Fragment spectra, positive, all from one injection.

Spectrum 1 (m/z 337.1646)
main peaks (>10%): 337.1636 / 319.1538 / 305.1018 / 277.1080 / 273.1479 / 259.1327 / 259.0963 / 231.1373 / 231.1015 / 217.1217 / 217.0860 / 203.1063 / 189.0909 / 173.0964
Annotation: Likely formula C18H24O6 ([M+H]+, ion C18H25O6+). Eluted at 372 s.
Assigned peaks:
337.1636: precursor
277.1080: C15H17O5+ (C3H8O lost)
259.1327: C16H19O3+ (C2H6O3 lost)
259.0963: C15H15O4+ (C3H10O2 lost)
231.1015: C14H15O3+
217.0860: C13H13O3+
203.1063: C13H15O2+
189.0909: C12H13O2+
173.0964: C12H13O+

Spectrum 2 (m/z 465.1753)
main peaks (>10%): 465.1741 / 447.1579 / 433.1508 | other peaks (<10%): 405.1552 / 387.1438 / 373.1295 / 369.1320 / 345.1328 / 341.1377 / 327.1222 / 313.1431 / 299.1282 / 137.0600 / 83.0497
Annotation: Likely formula C23H28O10 ([M+H]+, ion C23H29O10+). Eluted at 373 s.
Assigned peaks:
465.1741: precursor
433.1508: C22H25O9+ (CH4O lost)
405.1552: C21H25O8+ (C2H4O2 lost)
387.1438: C21H23O7+ (C2H6O3 lost)
373.1295: C20H21O7+ (C3H8O3 lost)
299.1282: C18H19O4+
137.0600: C8H9O2+
83.0497: C5H7O+

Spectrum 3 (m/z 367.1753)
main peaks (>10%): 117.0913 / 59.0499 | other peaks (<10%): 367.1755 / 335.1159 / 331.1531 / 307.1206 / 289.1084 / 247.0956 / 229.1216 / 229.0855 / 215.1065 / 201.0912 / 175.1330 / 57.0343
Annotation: Likely formula C19H26O7 ([M+H]+, ion C19H27O7+). Eluted at 374 s.
Assigned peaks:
367.1755: precursor
289.1084: C16H17O5+ (C3H10O2 lost)
215.1065: C14H15O2+
201.0912: C13H13O2+
175.1330: C9H19O3+
117.0913: C6H13O2+
59.0499: C3H7O+
57.0343: C3H5O+

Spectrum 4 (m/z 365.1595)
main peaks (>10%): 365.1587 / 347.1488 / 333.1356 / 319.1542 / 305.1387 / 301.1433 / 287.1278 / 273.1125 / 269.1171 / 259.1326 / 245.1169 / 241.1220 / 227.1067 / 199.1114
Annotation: Likely formula C19H24O7 ([M+H]+, ion C19H25O7+). Eluted at 374 s.
Assigned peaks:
365.1587: precursor
319.1542: C18H23O5+ (CH2O2 lost)
305.1387: C17H21O5+ (C2H4O2 lost)
301.1433: C18H21O4+ (CH2O2 + H2O lost)
287.1278: C17H19O4+ (C2H6O3 lost)
273.1125: C16H17O4+ (C3H8O3 lost)
269.1171: C17H17O3+ (C2H8O4 lost)
259.1326: C16H19O3+
245.1169: C15H17O3+
241.1220: C16H17O2+
227.1067: C15H15O2+
199.1114: C14H15O+

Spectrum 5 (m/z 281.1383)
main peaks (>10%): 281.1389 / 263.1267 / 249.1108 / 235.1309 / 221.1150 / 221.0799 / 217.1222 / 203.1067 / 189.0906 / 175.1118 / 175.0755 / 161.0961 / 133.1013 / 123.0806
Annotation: The ion is C15H21O5+. Eluted at 375 s.
Assigned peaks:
281.1389: precursor
217.1222: C14H17O2+ (CH2O2 + H2O lost)
203.1067: C13H15O2+ (C2H6O3 lost)
189.0906: C12H13O2+ (C3H8O3 lost)
175.1118: C12H15O+
175.0755: C11H11O2+
161.0961: C11H13O+
133.1013: C10H13+
123.0806: C8H11O+

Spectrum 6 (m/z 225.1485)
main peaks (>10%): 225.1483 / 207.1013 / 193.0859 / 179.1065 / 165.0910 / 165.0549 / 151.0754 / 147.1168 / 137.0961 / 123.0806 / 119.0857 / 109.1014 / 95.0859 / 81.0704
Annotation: Likely formula C13H20O3 ([M+H]+, ion C13H21O3+). Eluted at 377 s.
Assigned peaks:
225.1483: precursor
179.1065: C11H15O2+ (C2H6O lost)
165.0910: C10H13O2+ (C3H8O lost)
151.0754: C9H11O2+ (C4H10O lost)
147.1168: C11H15+ (C2H6O3 lost)
137.0961: C9H13O+ (C4H8O2 lost)
123.0806: C8H11O+
119.0857: C9H11+
109.1014: C8H13+
95.0859: C7H11+
81.0704: C6H9+

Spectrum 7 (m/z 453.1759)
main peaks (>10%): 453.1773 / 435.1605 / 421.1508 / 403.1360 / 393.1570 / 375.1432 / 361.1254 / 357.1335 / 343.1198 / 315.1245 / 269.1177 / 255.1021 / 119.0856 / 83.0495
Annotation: Tentative composition C22H29O10+. Eluted at 378 s.
Assigned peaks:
453.1773: precursor
421.1508: C21H25O9+ (CH4O lost)
357.1335: C20H21O6+ (C2H8O4 lost)
315.1245: C18H19O5+
269.1177: C17H17O3+
255.1021: C16H15O3+
119.0856: C9H11+
83.0495: C5H7O+

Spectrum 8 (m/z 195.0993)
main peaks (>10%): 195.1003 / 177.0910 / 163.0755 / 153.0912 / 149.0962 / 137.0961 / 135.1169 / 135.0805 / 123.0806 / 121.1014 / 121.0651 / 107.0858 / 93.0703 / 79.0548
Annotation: Tentative composition C9H16NaO3+. The call may need more than this one scan. Eluted at 379 s.
Assigned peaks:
195.1003: precursor
153.0912: C9H13O2+ (H3NaO lost)
137.0961: C9H13O+ (H3NaO2 lost)
135.0805: C9H11O+ (H5NaO2 lost)
123.0806: C8H11O+ (CH5NaO2 lost)
121.1014: C9H13+ (H3NaO3 lost)
121.0651: C8H9O+ (CH7NaO2 lost)
107.0858: C8H11+ (CH5NaO3 lost)
93.0703: C7H9+
79.0548: C6H7+

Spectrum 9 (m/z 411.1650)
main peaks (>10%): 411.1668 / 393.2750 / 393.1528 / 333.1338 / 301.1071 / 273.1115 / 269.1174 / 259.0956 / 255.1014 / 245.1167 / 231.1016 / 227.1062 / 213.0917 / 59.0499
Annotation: Likely formula C20H26O9 ([M+H]+, ion C20H27O9+). Eluted at 382 s.
Assigned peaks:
411.1668: precursor
333.1338: C18H21O6+ (C2H6O3 lost)
301.1071: C17H17O5+
269.1174: C17H17O3+
231.1016: C14H15O3+
213.0917: C14H13O2+
59.0499: C3H7O+
Possible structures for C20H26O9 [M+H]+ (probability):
0.07 COC(=O)C(C)C1OC(=O)C=C2C1C(O)C1OC(=O)C3(C)CC(O)C(O)C2(C)C13 (in silico)
0.06 COC1C2OC(=O)C(C3(O)C4OC4C4(CC(C(C)O)C(=O)O4)C13C)C21OC1(C)C
0.03 COC(=O)C(C)C1OC(=O)CC2C1C(O)C1OC(=O)C3(C)C(O)C4OC4C2(C)C13 (in silico)
0.84 not listed

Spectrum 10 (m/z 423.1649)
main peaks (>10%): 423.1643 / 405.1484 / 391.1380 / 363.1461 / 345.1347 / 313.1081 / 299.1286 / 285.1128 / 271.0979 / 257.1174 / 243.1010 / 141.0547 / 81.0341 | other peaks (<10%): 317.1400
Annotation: Likely formula C21H26O9 ([M+H]+, ion C21H27O9+). Eluted at 382 s.
Assigned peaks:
423.1643: precursor
345.1347: C19H21O6+ (C2H6O3 lost)
317.1400: C18H21O5+
313.1081: C18H17O5+
299.1286: C18H19O4+
285.1128: C17H17O4+
271.0979: C16H15O4+
257.1174: C16H17O3+
141.0547: C7H9O3+
81.0341: C5H5O+

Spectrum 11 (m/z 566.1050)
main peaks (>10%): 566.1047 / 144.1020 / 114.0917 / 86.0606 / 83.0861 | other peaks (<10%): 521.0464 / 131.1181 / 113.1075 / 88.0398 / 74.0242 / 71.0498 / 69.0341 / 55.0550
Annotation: By mass alone: 144.1020 C7H14NO2+, 114.0917 C6H12NO+, 86.0606 C4H8NO+, 83.0861 C6H11+. No confident formula. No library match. Eluted at 382 s.

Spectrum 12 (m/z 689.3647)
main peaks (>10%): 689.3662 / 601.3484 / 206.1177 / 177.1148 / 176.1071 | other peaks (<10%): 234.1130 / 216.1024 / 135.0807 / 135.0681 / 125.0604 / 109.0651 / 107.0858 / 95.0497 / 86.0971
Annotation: Ranked ion formulas (unconfirmed): C36H53N2O11+ (89% of fragment height). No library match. Eluted at 383 s.

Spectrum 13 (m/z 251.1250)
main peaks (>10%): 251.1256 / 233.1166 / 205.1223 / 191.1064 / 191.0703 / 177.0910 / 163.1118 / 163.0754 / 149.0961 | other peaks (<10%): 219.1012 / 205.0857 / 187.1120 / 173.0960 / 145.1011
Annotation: Likely formula C12H20O4 ([M+Na]+, ion C12H20NaO4+). A better scan would help confirm this. Eluted at 386 s.
Assigned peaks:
251.1256: precursor
191.1064: C12H15O2+ (H5NaO2 lost)
177.0910: C11H13O2+ (CH7NaO2 lost)
173.0960: C12H13O+ (H7NaO3 lost)
163.1118: C11H15O+ (CH5NaO3 lost)
163.0754: C10H11O2+ (C2H9NaO2 lost)
149.0961: C10H13O+
145.1011: C11H13+

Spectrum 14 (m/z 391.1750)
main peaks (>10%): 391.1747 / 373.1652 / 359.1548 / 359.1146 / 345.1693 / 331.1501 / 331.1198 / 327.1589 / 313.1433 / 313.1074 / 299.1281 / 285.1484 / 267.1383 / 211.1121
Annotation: Likely formula C21H26O7 ([M+H]+, ion C21H27O7+). Eluted at 386 s.
Assigned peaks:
391.1747: precursor
373.1652: C21H25O6+ (H2O lost)
313.1074: C18H17O5+ (C3H10O2 lost)
299.1281: C18H19O4+ (C3H8O3 lost)
285.1484: C18H21O3+
267.1383: C18H19O2+
211.1121: C15H15O+

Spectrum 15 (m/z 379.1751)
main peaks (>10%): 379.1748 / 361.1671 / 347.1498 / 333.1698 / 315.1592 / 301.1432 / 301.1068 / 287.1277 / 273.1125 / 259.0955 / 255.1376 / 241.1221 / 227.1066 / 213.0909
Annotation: Likely formula C20H26O7 ([M+H]+, ion C20H27O7+). Eluted at 387 s.
Assigned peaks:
379.1748: precursor
347.1498: C19H23O6+ (CH4O lost)
333.1698: C19H25O5+ (CH2O2 lost)
315.1592: C19H23O4+ (CH2O2 + H2O lost)
287.1277: C17H19O4+ (C3H8O3 lost)
273.1125: C16H17O4+
241.1221: C16H17O2+
227.1066: C15H15O2+
213.0909: C14H13O2+

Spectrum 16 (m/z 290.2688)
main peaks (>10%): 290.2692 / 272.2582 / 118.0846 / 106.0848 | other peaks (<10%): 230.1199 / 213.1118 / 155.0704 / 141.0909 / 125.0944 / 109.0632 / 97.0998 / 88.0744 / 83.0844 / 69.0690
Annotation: Losses from the precursor: H2O to 272.2582. No confident formula. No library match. Eluted at 388 s.

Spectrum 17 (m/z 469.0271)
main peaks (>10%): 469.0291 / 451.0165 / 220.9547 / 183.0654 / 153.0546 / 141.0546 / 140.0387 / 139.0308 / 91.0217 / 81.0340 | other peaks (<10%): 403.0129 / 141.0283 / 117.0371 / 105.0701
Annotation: By mass alone: 153.0546 C8H9O3+, 141.0546 C7H9O3+, 105.0701 C8H9+, 81.0340 C5H5O+. No confident formula. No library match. Eluted at 389 s.

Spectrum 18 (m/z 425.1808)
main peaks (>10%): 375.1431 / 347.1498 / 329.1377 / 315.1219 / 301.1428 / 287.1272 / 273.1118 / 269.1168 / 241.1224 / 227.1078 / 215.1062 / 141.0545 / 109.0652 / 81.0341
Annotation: Likely formula C21H28O9 ([M+H]+, ion C21H29O9+). Eluted at 389 s.
Assigned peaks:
347.1498: C19H23O6+ (C2H6O3 lost)
241.1224: C16H17O2+
227.1078: C15H15O2+
141.0545: C7H9O3+
109.0652: C7H9O+
81.0341: C5H5O+

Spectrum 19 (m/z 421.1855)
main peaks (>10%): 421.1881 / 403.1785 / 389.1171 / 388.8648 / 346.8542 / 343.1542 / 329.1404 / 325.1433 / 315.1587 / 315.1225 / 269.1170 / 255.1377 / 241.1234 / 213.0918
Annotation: Likely formula C22H28O8 ([M+H]+, ion C22H29O8+). Eluted at 389 s.

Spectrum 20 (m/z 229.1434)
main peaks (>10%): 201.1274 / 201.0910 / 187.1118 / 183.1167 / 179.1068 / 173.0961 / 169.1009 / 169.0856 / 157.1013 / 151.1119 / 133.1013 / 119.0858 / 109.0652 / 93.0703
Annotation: Tentative composition C12H21O4+. Eluted at 392 s.
Assigned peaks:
179.1068: C11H15O2+ (CH6O2 lost)
169.0856: C9H13O3+ (C3H8O lost)
157.1013: C12H13+ (H8O4 lost)
151.1119: C10H15O+ (C2H6O3 lost)
133.1013: C10H13+ (C2H8O4 lost)
119.0858: C9H11+
109.0652: C7H9O+
93.0703: C7H9+

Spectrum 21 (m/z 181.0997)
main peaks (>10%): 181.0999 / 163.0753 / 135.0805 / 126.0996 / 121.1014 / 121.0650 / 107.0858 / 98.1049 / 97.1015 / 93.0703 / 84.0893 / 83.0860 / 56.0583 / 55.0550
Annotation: By mass alone: 107.0858 C8H11+, 93.0703 C7H9+, 83.0860 C6H11+. No confident formula. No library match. Eluted at 392 s.

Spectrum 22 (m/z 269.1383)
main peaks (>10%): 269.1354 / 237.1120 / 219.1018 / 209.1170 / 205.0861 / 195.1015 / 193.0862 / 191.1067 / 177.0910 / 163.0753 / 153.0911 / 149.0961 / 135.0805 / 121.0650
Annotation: Likely formula C14H20O5 ([M+H]+, ion C14H21O5+). Eluted at 397 s.
Assigned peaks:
237.1120: C13H17O4+ (CH4O lost)
219.1018: C13H15O3+ (CH6O2 lost)
209.1170: C12H17O3+ (C2H4O2 lost)
205.0861: C12H13O3+ (C2H8O2 lost)
195.1015: C11H15O3+ (C3H6O2 lost)
193.0862: C11H13O3+ (C3H8O2 lost)
191.1067: C12H15O2+ (C2H6O3 lost)
177.0910: C11H13O2+ (C3H8O3 lost)
163.0753: C10H11O2+
153.0911: C9H13O2+
149.0961: C10H13O+
135.0805: C9H11O+
121.0650: C8H9O+

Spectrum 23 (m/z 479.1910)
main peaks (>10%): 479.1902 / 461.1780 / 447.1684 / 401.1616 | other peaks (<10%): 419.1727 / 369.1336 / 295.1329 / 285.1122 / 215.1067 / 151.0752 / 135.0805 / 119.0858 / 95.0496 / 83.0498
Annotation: Tentative composition C24H31O10+. Eluted at 398 s.
Assigned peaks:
479.1902: precursor
401.1616: C22H25O7+ (C2H6O3 lost)
369.1336: C21H21O6+
295.1329: C19H19O3+
285.1122: C17H17O4+
215.1067: C14H15O2+
151.0752: C9H11O2+
135.0805: C9H11O+
119.0858: C9H11+
95.0496: C6H7O+
83.0498: C5H7O+

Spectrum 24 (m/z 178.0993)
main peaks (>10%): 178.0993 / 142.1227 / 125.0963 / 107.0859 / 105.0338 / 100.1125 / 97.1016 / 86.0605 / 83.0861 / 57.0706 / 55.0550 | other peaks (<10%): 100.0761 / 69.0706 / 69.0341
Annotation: Likely formula C8H16ClNO ([M+H]+, ion C8H17ClNO+). Eluted at 400 s.
Assigned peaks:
178.0993: precursor
142.1227: C8H16NO+ (HCl lost)
100.1125: C6H14N+ (C2H3ClO lost)
100.0761: C5H10NO+ (C3H7Cl lost)
97.1016: C7H13+ (CH4ClNO lost)
86.0605: C4H8NO+ (C4H9Cl lost)
83.0861: C6H11+ (C2H6ClNO lost)
69.0706: C5H9+
69.0341: C4H5O+
57.0706: C4H9+
55.0550: C4H7+
Possible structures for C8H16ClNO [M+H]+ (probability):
0.34 8-chlorooctanamide, NC(=O)CCCCCCCCl
0.06 3-chlorooctanamide, CCCCCC(Cl)CC(N)=O
0.60 not listed

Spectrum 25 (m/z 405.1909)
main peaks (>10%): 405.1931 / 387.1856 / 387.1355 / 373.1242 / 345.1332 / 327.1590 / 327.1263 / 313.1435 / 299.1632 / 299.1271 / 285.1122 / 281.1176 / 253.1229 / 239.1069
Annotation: The ion is C22H29O7+. Eluted at 401 s.
Assigned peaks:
405.1931: precursor
345.1332: C19H21O6+ (C3H8O lost)
313.1435: C19H21O4+ (C3H8O3 lost)
285.1122: C17H17O4+
253.1229: C17H17O2+
239.1069: C16H15O2+
Possible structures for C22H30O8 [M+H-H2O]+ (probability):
0.29 Xerophilusin G, C=C1C(=O)C23C(O)C1CCC2C12COC3(O)C(O)C1C(C)(COC(C)=O)CCC2O
0.71 not listed

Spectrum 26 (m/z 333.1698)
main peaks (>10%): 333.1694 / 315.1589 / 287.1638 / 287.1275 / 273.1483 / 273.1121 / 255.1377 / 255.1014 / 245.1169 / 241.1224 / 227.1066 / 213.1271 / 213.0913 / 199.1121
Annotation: The ion is C19H25O5+. Eluted at 403 s.
Assigned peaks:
333.1694: precursor
273.1121: C16H17O4+ (C3H8O lost)
255.1377: C17H19O2+ (C2H6O3 lost)
255.1014: C16H15O3+ (C3H10O2 lost)
241.1224: C16H17O2+ (C3H8O3 lost)
227.1066: C15H15O2+
213.1271: C15H17O+
213.0913: C14H13O2+
199.1121: C14H15O+

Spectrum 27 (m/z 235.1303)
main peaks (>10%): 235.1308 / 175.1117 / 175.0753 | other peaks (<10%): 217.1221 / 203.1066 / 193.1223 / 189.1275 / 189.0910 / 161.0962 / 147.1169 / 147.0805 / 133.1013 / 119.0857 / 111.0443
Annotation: Likely formula C12H20O3 ([M+Na]+, ion C12H20NaO3+). Eluted at 404 s.
Assigned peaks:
235.1308: precursor
193.1223: C12H17O2+ (H3NaO lost)
175.1117: C12H15O+ (H5NaO2 lost)
161.0962: C11H13O+ (CH7NaO2 lost)
147.1169: C11H15+ (CH5NaO3 lost)
147.0805: C10H11O+ (C2H9NaO2 lost)
133.1013: C10H13+
119.0857: C9H11+
111.0443: C6H7O2+

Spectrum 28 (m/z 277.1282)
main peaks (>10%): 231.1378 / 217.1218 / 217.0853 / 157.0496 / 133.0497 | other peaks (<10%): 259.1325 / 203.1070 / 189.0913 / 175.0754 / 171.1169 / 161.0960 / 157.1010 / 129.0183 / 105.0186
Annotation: Likely Triethyl citrate, CCOC(=O)CC(O)(CC(=O)OCC)C(=O)OCC or a close isomer (C12H20O7, [M+H]+). Eluted at 405 s.
Assigned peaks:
175.0754: C11H11O2+
161.0960: C11H13O+
157.0496: C7H9O4+
133.0497: C5H9O4+
129.0183: C5H5O4+
105.0186: C3H5O4+
Possible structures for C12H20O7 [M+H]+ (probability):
0.37 Triethyl citrate, CCOC(=O)CC(O)(CC(=O)OCC)C(=O)OCC
0.03 triethyl 1-hydroxypropane-1,2,3-tricarboxylate, CCOC(=O)CC(C(=O)OCC)C(O)C(=O)OCC
0.60 not listed

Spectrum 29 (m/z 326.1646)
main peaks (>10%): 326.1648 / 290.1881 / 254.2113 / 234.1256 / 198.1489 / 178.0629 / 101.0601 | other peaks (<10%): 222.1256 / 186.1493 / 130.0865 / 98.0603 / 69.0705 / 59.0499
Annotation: Losses from the precursor: HCl to 290.1881. By mass alone: 130.0865 C6H12NO2+, 101.0601 C5H9O2+, 69.0705 C5H9+. No confident formula. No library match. Eluted at 408 s.

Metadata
Source given for the study: dissolved organic matter
Mass spectrometer: Q Exactive Plus
Preparation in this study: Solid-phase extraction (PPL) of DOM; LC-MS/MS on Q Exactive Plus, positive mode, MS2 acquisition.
Material: dissolved organic matter, PPL extract
Title: NIOZ data for DOM interlaboratory study
Tags: NIOZ DOM interlaboratory study data
